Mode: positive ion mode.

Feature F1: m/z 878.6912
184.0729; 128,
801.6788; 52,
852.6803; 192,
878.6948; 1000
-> Tentative composition C52H97NO7P+. tR 8.7 min.
Fragment ions: 184.0729: C5H15NO4P+ | 852.6803: C50H95NO7P+ (loss of C2H2) | 878.6948: C52H97NO7P+ precursor

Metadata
Run type: pooled QC
Data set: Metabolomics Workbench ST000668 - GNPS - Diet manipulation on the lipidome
